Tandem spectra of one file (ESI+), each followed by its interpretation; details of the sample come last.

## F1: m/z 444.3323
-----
| 83.0857 | 20 | (C6H11+),
| 89.0598 | 60 |,
| 101.0962 | 21 | (C6H13O+),
| 121.0649 | 56 | (C8H9O+),
| 133.0860 | 45 |,
| 165.0912 | 37 | (C10H13O2+),
| 199.0731 | 100 |,
| 209.1173 | 15 | (C12H17O3+),
| 233.1903 | 15 | (C16H25O+),
| 277.2166 | 17 |,
| 299.1621 | 74 |,
| 315.1806 | 71 | (C16H27O6+),
| 399.2511 | 40 |,
| 427.3060 | 24 | (C24H43O6+)
-----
The ion is C24H46NO6+. It comes off at 636 s.

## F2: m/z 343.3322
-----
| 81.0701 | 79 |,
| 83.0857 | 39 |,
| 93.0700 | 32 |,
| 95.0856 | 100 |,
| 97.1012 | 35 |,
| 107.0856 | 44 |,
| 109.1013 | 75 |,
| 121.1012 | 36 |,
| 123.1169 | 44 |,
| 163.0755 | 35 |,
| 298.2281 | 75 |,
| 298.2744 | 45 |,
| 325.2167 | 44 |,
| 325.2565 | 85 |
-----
Precursor loses C2H7N to 298.2744. By mass alone: 123.1169 C9H15+, 121.1012 C9H13+, 109.1013 C8H13+, 107.0856 C8H11+, 97.1012 C7H13+, 95.0856 C7H11+, 93.0700 C7H9+, 83.0857 C6H11+, 81.0701 C6H9+. Formula: undetermined. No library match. It comes off at 637 s.

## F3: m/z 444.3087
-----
| 83.0857 | 20 | (C6H11+),
| 89.0598 | 55 | (C4H9O2+),
| 101.0962 | 22 | (C6H13O+),
| 121.0649 | 55 | (C8H9O+),
| 133.0860 | 42 | (C6H13O3+),
| 143.0105 | 13 | (C2H8O5P+),
| 165.0912 | 37 | (C10H13O2+),
| 199.0731 | 100 | (C6H16O5P+),
| 209.1176 | 15 | (C12H17O3+),
| 277.2169 | 15 | (C18H29O2+),
| 299.1621 | 78 | (C12H28O6P+),
| 315.1807 | 74 |,
| 399.2510 | 43 | (C18H40O7P+),
| 427.3061 | 19 |
-----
Tentative composition C20H47NO7P+. This scan alone may not settle the call. It comes off at 638 s.

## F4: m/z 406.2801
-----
| 81.0701 | 5 | (C6H9+),
| 95.0858 | 4 | (C7H11+),
| 111.0078 | 5 | (C5H3O3+),
| 129.0183 | 100 | (C5H5O4+),
| 137.0963 | 8 | (C9H13O+),
| 157.0133 | 7 | (C6H5O5+),
| 185.0810 | 85 | (C9H13O4+),
| 185.1535 | 5 | (C11H21O2+),
| 206.1177 | 6 | (C12H16NO2+),
| 207.1215 | 5 |,
| 251.0070 | 9 |,
| 259.1542 | 29 | (C13H23O5+),
| 361.2579 | 8 | (C19H37O6+),
| 389.1111 | 6 |
-----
Tentatively CCCCCCOC(=O)C(O)(CC(=O)OCCCC)CC(=O)OCCCC or a related isomer (C20H36O7, [M+NH4]+). It comes off at 639 s.
Possible structures for C20H36O7 [M+NH4]+ (probability): 0.25 CCCCCCOC(=O)C(O)(CC(=O)OCCCC)CC(=O)OCCCC; 0.10 CCCCCCOC(=O)CC(O)(CC(=O)OCCCC)C(=O)OCCCC (in silico); 0.65 something else

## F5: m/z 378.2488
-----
| 89.0598 | 5 | (C4H9O2+),
| 111.0078 | 5 | (C5H3O3+),
| 111.0442 | 5 | (C6H7O2+),
| 129.0183 | 100 | (C5H5O4+),
| 143.0704 | 6 | (C7H11O3+),
| 157.0134 | 6 | (C6H5O5+),
| 161.0811 | 5 | (C7H13O4+),
| 185.0810 | 64 | (C9H13O4+),
| 195.1228 | 5 | (C8H19O5+),
| 259.1543 | 13 | (C13H23O5+),
| 297.2068 | 4 | (C17H29O4+)
-----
[M+NH4]+ of C18H32O7; best candidate, uncertain: Tributyl citrate, CCCCOC(=O)CC(O)(CC(=O)OCCCC)C(=O)OCCCC. Class: Carboxylic acids and derivatives. It comes off at 639 s.
Possible structures for C18H32O7 [M+NH4]+ (probability): 0.59 Tributyl citrate, CCCCOC(=O)CC(O)(CC(=O)OCCCC)C(=O)OCCCC; 0.10 tris(2-methylpropyl) 2-hydroxypropane-1,2,3-tricarboxylate, CC(C)COC(=O)CC(O)(CC(=O)OCC(C)C)C(=O)OCC(C)C; 0.04 CCCCOC(=O)CC(O)(CC(=O)OCC(C)C)C(=O)OCC(C)C; 0.27 something else

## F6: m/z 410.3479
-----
| 83.0857 | 7 | (C6H11+),
| 85.1013 | 48 | (C6H13+),
| 87.0442 | 7 | (C4H7O2+),
| 89.0598 | 100 |,
| 99.1169 | 5 | (C7H15+),
| 131.1068 | 13 | (C7H15O2+),
| 133.0860 | 11 |,
| 141.1638 | 5 | (C10H21+),
| 147.1017 | 4 | (C7H15O3+),
| 185.1902 | 4 | (C12H25O+),
| 229.2165 | 18 |,
| 273.2426 | 7 |,
| 287.2585 | 5 |,
| 393.3215 | 17 | (C21H45O6+)
-----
Tentatively 2-[2-[2-[2-(2-undecoxyethoxy)ethoxy]ethoxy]ethoxy]ethanol, CCCCCCCCCCCOCCOCCOCCOCCOCCO or a related isomer (C21H44O6, [M+NH4]+). Class: Organooxygen compounds. It comes off at 640 s.

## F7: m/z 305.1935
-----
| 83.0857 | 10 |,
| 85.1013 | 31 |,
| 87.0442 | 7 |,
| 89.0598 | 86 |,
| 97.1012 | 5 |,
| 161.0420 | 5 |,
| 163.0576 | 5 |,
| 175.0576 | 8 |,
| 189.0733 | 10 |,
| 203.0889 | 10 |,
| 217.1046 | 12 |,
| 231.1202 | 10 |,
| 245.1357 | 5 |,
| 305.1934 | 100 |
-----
Tentative composition C19H29OS+. This scan alone may not settle the call. It comes off at 641 s.

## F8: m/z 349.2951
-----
| 83.0858 | 11 | (C6H11+),
| 85.1014 | 70 | (C6H13+),
| 87.0442 | 10 | (C4H7O2+),
| 89.0598 | 100 |,
| 99.1170 | 6 | (C7H15+),
| 103.0754 | 6 | (C5H11O2+),
| 131.1068 | 6 | (C7H15O2+),
| 133.0860 | 14 |,
| 141.1640 | 5 | (C10H21+),
| 229.2160 | 4 | (C14H29O2+),
| 308.2127 | 4 |
-----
C19H41O5+; most likely C19H40O5 as [M+H]+. No structure assigned. Class: Organooxygen compounds. It comes off at 641 s.
Possible structures for C19H40O5 [M+H]+ (probability): 0.08 CCCCCCCCCCOCCOCCOCCOCC(C)O (in silico); 0.03 CCCCCCCCCCOCC(C)OCCOCCOCCO (in silico); 0.03 CCCCCCCCCCOCCOCCOCCOCCCO (in silico); 0.86 something else

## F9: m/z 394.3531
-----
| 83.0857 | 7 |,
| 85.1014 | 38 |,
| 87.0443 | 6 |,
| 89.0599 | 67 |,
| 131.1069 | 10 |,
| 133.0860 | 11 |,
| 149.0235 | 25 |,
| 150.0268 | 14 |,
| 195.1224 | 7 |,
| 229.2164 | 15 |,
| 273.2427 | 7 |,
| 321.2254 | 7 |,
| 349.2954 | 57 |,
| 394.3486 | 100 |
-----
Precursor loses C2H7N to 349.2954. By mass alone: 133.0860 C6H13O3+, 131.1069 C7H15O2+, 89.0599 C4H9O2+, 87.0443 C4H7O2+, 85.1014 C6H13+, 83.0857 C6H11+. Possible markers: 133.0860 (polyethylene glycol unit), 89.0599 (polyethylene glycol unit). Formula: undetermined. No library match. It comes off at 641 s.

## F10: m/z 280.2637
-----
| 81.0701 | 39 | (C6H9+),
| 83.0857 | 21 | (C6H11+),
| 93.0700 | 12 | (C7H9+),
| 95.0856 | 44 | (C7H11+),
| 97.1013 | 17 | (C7H13+),
| 109.1013 | 28 | (C8H13+),
| 121.1012 | 12 | (C9H13+),
| 123.1169 | 14 | (C9H15+),
| 133.1013 | 17 | (C10H13+),
| 149.0235 | 100 |,
| 150.0268 | 99 |,
| 245.2266 | 23 | (C18H29+),
| 263.2372 | 20 | (C18H31O+),
| 280.2627 | 15 | (C18H34NO+ (precursor))
-----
Tentative composition C18H34NO+. It comes off at 642 s.

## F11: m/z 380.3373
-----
| 85.1013 | 43 | (C6H13+),
| 89.0598 | 100 |,
| 97.1012 | 4 | (C7H13+),
| 107.0703 | 6 | (C4H11O3+),
| 117.0547 | 9 | (C5H9O3+),
| 133.0860 | 55 |,
| 151.0967 | 9 | (C6H15O4+),
| 177.1123 | 13 |,
| 195.1228 | 85 | (C8H19O5+),
| 363.3109 | 63 | (C20H43O5+),
| 380.3324 | 12 |
-----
[M+NH4]+ of C20H42O5; probably 3,6,9,12-Tetraoxatetracosan-1-ol, CCCCCCCCCCCCOCCOCCOCCOCCO or a near isomer. Class: Organooxygen compounds. It comes off at 644 s.
Possible structures for C20H42O5 [M+NH4]+ (probability): 0.83 3,6,9,12-Tetraoxatetracosan-1-ol, CCCCCCCCCCCCOCCOCCOCCOCCO; 0.06 2-[2-[2-[2-(3-methylundecoxy)ethoxy]ethoxy]ethoxy]ethanol, CCCCCCCCC(C)CCOCCOCCOCCOCCO; 0.11 something else

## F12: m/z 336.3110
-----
| 85.1013 | 41 | (C6H13+),
| 89.0598 | 72 |,
| 107.0703 | 5 | (C4H11O3+),
| 117.0546 | 15 | (C5H9O3+),
| 133.0860 | 24 |,
| 151.0966 | 100 | (C6H15O4+),
| 295.2092 | 5 |,
| 319.2844 | 27 | (C18H39O4+)
-----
[M+NH4]+ of C18H38O4; probably Triethylene Glycol Monododecyl Ether, CCCCCCCCCCCCOCCOCCOCCO or a near isomer. Class: Organooxygen compounds. It comes off at 645 s.
Possible structures for C18H38O4 [M+NH4]+ (probability): 0.71 Triethylene Glycol Monododecyl Ether, CCCCCCCCCCCCOCCOCCOCCO; 0.06 2-[2-[2-(10-methylundecoxy)ethoxy]ethoxy]ethanol, CC(C)CCCCCCCCCOCCOCCOCCO; 0.05 2-[2-[2-(3-methylundecoxy)ethoxy]ethoxy]ethanol, CCCCCCCCC(C)CCOCCOCCOCCO; 0.04 2-[2-[2-(9-methylundecoxy)ethoxy]ethoxy]ethanol, CCC(C)CCCCCCCCOCCOCCOCCO; 0.03 2-[2-[2-(5-methylundecoxy)ethoxy]ethoxy]ethanol, CCCCCCC(C)CCCCOCCOCCOCCO; 0.11 something else

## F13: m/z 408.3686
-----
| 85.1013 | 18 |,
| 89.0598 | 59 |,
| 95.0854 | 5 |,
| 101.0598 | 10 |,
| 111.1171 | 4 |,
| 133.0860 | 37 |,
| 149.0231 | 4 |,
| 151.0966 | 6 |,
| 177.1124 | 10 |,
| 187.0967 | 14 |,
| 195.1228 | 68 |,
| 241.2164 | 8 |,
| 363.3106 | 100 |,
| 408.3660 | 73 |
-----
Precursor loses C2H7N to 363.3106. By mass alone: 151.0966 C6H15O4+, 133.0860 C6H13O3+, 101.0598 C5H9O2+, 89.0598 C4H9O2+, 85.1013 C6H13+. Possible markers: 133.0860 (polyethylene glycol unit), 89.0598 (polyethylene glycol unit). Formula: undetermined. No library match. It comes off at 645 s.

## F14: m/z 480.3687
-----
| 159.1170 | 40 | (C12H15+),
| 185.1326 | 30 | (C14H17+),
| 201.1639 | 26 | (C15H21+),
| 205.1225 | 8 | (C13H17O2+),
| 229.1590 | 16 | (C16H21O+),
| 231.1381 | 6 | (C15H19O2+),
| 243.2111 | 13 | (C18H27+),
| 253.1956 | 6 | (C19H25+),
| 271.2058 | 44 |,
| 289.2164 | 66 | (C19H29O2+),
| 291.1957 | 37 | (C18H27O3+),
| 299.2008 | 35 |,
| 317.2115 | 81 |,
| 335.2220 | 100 | (C20H31O4+)
-----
Tentative composition C28H50NO5+. It comes off at 646 s.

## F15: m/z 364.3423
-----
| 85.1014 | 22 | (C6H13+),
| 89.0598 | 58 |,
| 101.0598 | 40 | (C5H9O2+),
| 111.0441 | 10 |,
| 129.0547 | 14 |,
| 133.0860 | 22 |,
| 147.0653 | 9 |,
| 151.0966 | 52 | (C6H15O4+),
| 195.1227 | 9 |,
| 196.1263 | 7 |,
| 201.1122 | 24 |,
| 319.2093 | 100 |,
| 319.2850 | 33 | (C18H39O4+),
| 364.3434 | 10 | (C20H46NO4+ (precursor))
-----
Tentative composition C20H46NO4+. It comes off at 646 s.

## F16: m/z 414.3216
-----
| 85.1013 | 18 | (C6H13+),
| 89.0598 | 48 |,
| 93.0700 | 9 | (C7H9+),
| 121.0648 | 74 | (C8H9O+),
| 133.0860 | 26 |,
| 147.0805 | 6 | (C10H11O+),
| 165.0911 | 48 | (C10H13O2+),
| 177.1125 | 6 |,
| 183.1016 | 5 | (C10H15O3+),
| 209.1173 | 13 | (C12H17O3+),
| 247.2058 | 7 |,
| 271.1541 | 100 | (C14H23O5+),
| 291.2319 | 5 |,
| 397.2952 | 6 | (C23H41O5+)
-----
C23H44NO5+; most likely C23H40O5 as [M+NH4]+. No structure assigned. It comes off at 648 s.
Possible structures for C23H40O5 [M+NH4]+ (probability): 0.30 CCCCCCC(C)(C)c1ccc(OCCOCCOCCOCCO)cc1; 0.70 something else

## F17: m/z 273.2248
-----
| 77.0058 | 13 | (C2H5OS+),
| 81.0701 | 3 | (C6H9+),
| 83.0857 | 12 | (C6H11+),
| 85.1014 | 5 | (C6H13+),
| 91.0213 | 4 | (C3H7OS+),
| 95.0856 | 3 | (C7H11+),
| 97.1013 | 11 | (C7H13+),
| 111.0441 | 8 |,
| 111.1170 | 5 | (C8H15+),
| 115.0754 | 6 |,
| 129.0547 | 4 |,
| 143.0704 | 9 |,
| 161.0811 | 9 |,
| 273.2249 | 100 | (C16H33OS+ (precursor))
-----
C16H33OS+; most likely C16H32OS as [M+H]+. No structure assigned. This scan alone may not settle the call. It comes off at 648 s.

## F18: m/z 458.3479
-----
| 85.1014 | 25 | (C6H13+),
| 89.0598 | 97 |,
| 93.0700 | 11 | (C7H9+),
| 121.0649 | 95 | (C8H9O+),
| 133.0860 | 75 |,
| 147.0805 | 14 | (C10H11O+),
| 149.0963 | 7 | (C10H13O+),
| 165.0912 | 60 | (C10H13O2+),
| 177.1127 | 10 |,
| 209.1174 | 28 | (C12H17O3+),
| 247.2059 | 23 | (C17H27O+),
| 291.2321 | 24 |,
| 315.1806 | 100 | (C16H27O6+),
| 441.3215 | 23 | (C25H45O6+)
-----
Tentatively CCCCCCCCCc1ccc(OCCOCCOCCOCCOCCO)cc1 or a related isomer (C25H44O6, [M+NH4]+). It comes off at 648 s.
Possible structures for C25H44O6 [M+NH4]+ (probability): 0.28 CCCCCCC(C)(C)c1ccc(OCCOCCOCCOCCOCCO)cc1; 0.14 CCCCCCCCCc1ccc(OCCOCCOCCOCCOCCO)cc1; 0.58 something else

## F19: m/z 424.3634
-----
| 85.1014 | 27 | (C6H13+),
| 89.0598 | 100 |,
| 133.0860 | 71 |,
| 151.0967 | 6 | (C6H15O4+),
| 177.1124 | 13 |,
| 195.1230 | 6 | (C8H19O5+),
| 239.1492 | 46 | (C10H23O6+),
| 407.3372 | 31 | (C22H47O6+)
-----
[M+NH4]+ of C22H46O6; probably Laureth-5, CCCCCCCCCCCCOCCOCCOCCOCCOCCO or a near isomer. Class: Organooxygen compounds. It comes off at 648 s.
Possible structures for C22H46O6 [M+NH4]+ (probability): 0.82 Laureth-5, CCCCCCCCCCCCOCCOCCOCCOCCOCCO; 0.18 something else

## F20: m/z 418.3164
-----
| 83.0494 | 6 | (C5H7O+),
| 101.0598 | 21 | (C5H9O2+),
| 111.0442 | 47 | (C6H7O2+),
| 129.0547 | 56 | (C6H9O3+),
| 147.0653 | 29 | (C6H11O4+),
| 183.1018 | 26 | (C10H15O3+),
| 201.1123 | 100 | (C10H17O4+),
| 255.1594 | 6 |,
| 329.1599 | 10 |,
| 345.2256 | 4 |,
| 401.2176 | 29 |
-----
C22H44NO6+; most likely C22H40O6 as [M+NH4]+. No structure assigned. Class: Fatty Acyls. It comes off at 653 s.

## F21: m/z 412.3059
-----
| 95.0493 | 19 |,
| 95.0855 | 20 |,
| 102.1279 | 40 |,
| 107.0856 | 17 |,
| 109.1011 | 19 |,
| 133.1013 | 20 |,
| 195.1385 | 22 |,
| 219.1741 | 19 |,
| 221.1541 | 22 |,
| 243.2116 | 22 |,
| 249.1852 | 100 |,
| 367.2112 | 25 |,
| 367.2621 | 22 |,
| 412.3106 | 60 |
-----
Candidate ion formulas, none certain: C23H42NO5+ (score 0.61, explains 80%). Assuming C23H42NO5+: fragment formulas: 249.1852 C16H25O2+, 221.1541 C14H21O2+, 219.1741 C15H23O+, 195.1385 C12H19O2+, 133.1013 C10H13+, 109.1011 C8H13+, 107.0856 C8H11+, 102.1279 C6H16N+, 95.0855 C7H11+, 95.0493 C6H7O+. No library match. It comes off at 653 s.

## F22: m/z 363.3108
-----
| 83.0858 | 5 | (C6H11+),
| 85.1014 | 22 | (C6H13+),
| 87.0443 | 6 | (C4H7O2+),
| 89.0599 | 100 |,
| 107.0704 | 4 | (C4H11O3+),
| 131.1068 | 6 | (C7H15O2+),
| 133.0860 | 20 |,
| 151.0967 | 4 | (C6H15O4+),
| 195.1229 | 24 | (C8H19O5+)
-----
Tentatively 3,6,9,12-Tetraoxatetracosan-1-ol, CCCCCCCCCCCCOCCOCCOCCOCCO or a related isomer (C20H42O5, [M+H]+). Class: Organooxygen compounds. It comes off at 655 s.
Possible structures for C20H42O5 [M+H]+ (probability): 0.30 3,6,9,12-Tetraoxatetracosan-1-ol, CCCCCCCCCCCCOCCOCCOCCOCCO; 0.03 2-[2-[2-[2-(3-methylundecoxy)ethoxy]ethoxy]ethoxy]ethanol, CCCCCCCCC(C)CCOCCOCCOCCOCCO; 0.67 something else

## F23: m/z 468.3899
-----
| 89.0598 | 100 |,
| 133.0861 | 63 |,
| 177.1123 | 18 |,
| 195.1229 | 5 | (C8H19O5+),
| 239.1488 | 4 | (C10H23O6+),
| 283.1754 | 57 | (C12H27O7+)
-----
C24H54NO7+; most likely C24H50O7 as [M+NH4]+. No structure assigned. Class: Organooxygen compounds. It comes off at 656 s.
Possible structures for C24H50O7 [M+NH4]+ (probability): 0.38 Hexaethylene glycol monododecyl ether, CCCCCCCCCCCCOCCOCCOCCOCCOCCOCCO; 0.05 CCCCCCCCCCC(C)OCCOCCOCCOCCOCCOCCO (in silico); 0.57 something else

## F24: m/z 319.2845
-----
| 83.0858 | 6 | (C6H11+),
| 85.1014 | 26 | (C6H13+),
| 87.0806 | 6 | (C5H11O+),
| 89.0598 | 100 |,
| 103.0754 | 7 | (C5H11O2+),
| 133.0861 | 14 |,
| 151.0967 | 64 | (C6H15O4+),
| 161.0420 | 6 |,
| 175.0578 | 12 |,
| 189.0735 | 14 |,
| 203.0891 | 10 |,
| 217.1049 | 11 |,
| 231.1206 | 13 |,
| 245.1358 | 10 |
-----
[M+H]+ of C18H38O4; probably Triethylene Glycol Monododecyl Ether, CCCCCCCCCCCCOCCOCCOCCO or a near isomer. Class: Organooxygen compounds. It comes off at 657 s.
Possible structures for C18H38O4 [M+H]+ (probability): 0.75 Triethylene Glycol Monododecyl Ether, CCCCCCCCCCCCOCCOCCOCCO; 0.25 something else

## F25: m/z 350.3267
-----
| 85.1013 | 51 | (C6H13+),
| 89.0598 | 68 |,
| 107.0704 | 4 | (C4H11O3+),
| 133.0860 | 23 |,
| 151.0966 | 100 | (C6H15O4+),
| 309.2252 | 5 |,
| 333.3003 | 29 | (C19H41O4+)
-----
Tentatively 2-[2-(2-tridecoxyethoxy)ethoxy]ethanol, CCCCCCCCCCCCCOCCOCCOCCO or a related isomer (C19H40O4, [M+NH4]+). Class: Organooxygen compounds. It comes off at 657 s.
Possible structures for C19H40O4 [M+NH4]+ (probability): 0.57 2-[2-(2-tridecoxyethoxy)ethoxy]ethanol, CCCCCCCCCCCCCOCCOCCOCCO; 0.43 something else

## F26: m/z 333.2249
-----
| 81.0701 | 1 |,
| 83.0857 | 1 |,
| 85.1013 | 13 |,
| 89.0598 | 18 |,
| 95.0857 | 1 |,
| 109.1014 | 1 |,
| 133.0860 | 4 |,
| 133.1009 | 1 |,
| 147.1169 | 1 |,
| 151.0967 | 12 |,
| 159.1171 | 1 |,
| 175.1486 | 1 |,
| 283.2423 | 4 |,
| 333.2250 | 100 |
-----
By mass alone: 159.1171 C12H15+, 151.0967 C6H15O4+, 147.1169 C11H15+, 133.1009 C10H13+, 133.0860 C6H13O3+, 109.1014 C8H13+, 95.0857 C7H11+, 89.0598 C4H9O2+, 85.1013 C6H13+, 83.0857 C6H11+, 81.0701 C6H9+. Possible markers: 133.0860 (polyethylene glycol unit), 89.0598 (polyethylene glycol unit). Formula: undetermined. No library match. It comes off at 657 s.

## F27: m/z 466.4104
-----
| 85.1014 | 23 | (C6H13+),
| 87.0442 | 5 | (C4H7O2+),
| 89.0598 | 82 |,
| 133.0860 | 77 |,
| 151.0968 | 7 | (C6H15O4+),
| 177.1123 | 15 |,
| 195.1230 | 6 | (C8H19O5+),
| 199.1695 | 6 | (C12H23O2+),
| 227.2012 | 5 | (C14H27O2+),
| 239.1492 | 79 | (C10H23O6+),
| 301.0597 | 7 |,
| 302.0593 | 7 |,
| 421.3528 | 100 | (C23H49O6+),
| 466.4100 | 48 | (C25H56NO6+ (precursor))
-----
Tentatively CCCCCCCCCCCCCCCOCCOCCOCCOCCOCCO or a related isomer (C25H52O6, [M+NH4]+). Class: Organooxygen compounds. It comes off at 658 s.
Possible structures for C25H52O6 [M+NH4]+ (probability): 0.27 CCCCCCCCCCCCCCCOCCOCCOCCOCCOCCO; 0.73 something else

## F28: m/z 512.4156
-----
| 85.1014 | 15 | (C6H13+),
| 87.0442 | 4 | (C4H7O2+),
| 89.0598 | 100 | (C4H9O2+),
| 97.1012 | 5 | (C7H13+),
| 117.0911 | 7 | (C6H13O2+),
| 133.0860 | 61 | (C6H13O3+),
| 177.1123 | 16 | (C8H17O4+),
| 257.2479 | 7 | (C16H33O2+),
| 301.2737 | 5 |,
| 327.2015 | 14 | (C14H31O8+),
| 495.3897 | 13 | (C26H55O8+)
-----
Tentatively Dodecylheptaglycol, CCCCCCCCCCCCOCCOCCOCCOCCOCCOCCOCCO or a related isomer (C26H54O8, [M+NH4]+). Class: Organooxygen compounds. It comes off at 659 s.
Possible structures for C26H54O8 [M+NH4]+ (probability): 0.70 Dodecylheptaglycol, CCCCCCCCCCCCOCCOCCOCCOCCOCCOCCOCCO; 0.30 something else

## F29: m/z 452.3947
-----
| 85.1014 | 15 | (C6H13+),
| 89.0598 | 100 |,
| 97.1013 | 4 | (C7H13+),
| 133.0860 | 71 |,
| 151.0966 | 5 | (C6H15O4+),
| 177.1123 | 15 |,
| 239.1491 | 39 | (C10H23O6+),
| 257.2479 | 10 |,
| 301.2739 | 5 |,
| 407.3374 | 88 | (C22H47O6+),
| 452.3940 | 27 | (C24H54NO6+ (precursor))
-----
Tentatively CCCCCCCCCCCCCCOCCOCCOCCOCCOCCO or a related isomer (C24H50O6, [M+NH4]+). Class: Organooxygen compounds. It comes off at 660 s.
Possible structures for C24H50O6 [M+NH4]+ (probability): 0.70 CCCCCCCCCCCCCCOCCOCCOCCOCCOCCO; 0.30 something else

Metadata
Source given for the study: environmental samples
Mass spectrometer: Q Exactive
Study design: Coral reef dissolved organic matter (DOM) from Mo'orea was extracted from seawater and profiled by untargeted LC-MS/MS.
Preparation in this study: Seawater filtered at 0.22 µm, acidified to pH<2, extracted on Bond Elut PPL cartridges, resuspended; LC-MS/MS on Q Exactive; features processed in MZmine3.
Setting: coral reef, Mo'orea
Method: Q Exactive LC-MS/MS, PPL extract
Material: seawater DOM (PPL extract)
Study: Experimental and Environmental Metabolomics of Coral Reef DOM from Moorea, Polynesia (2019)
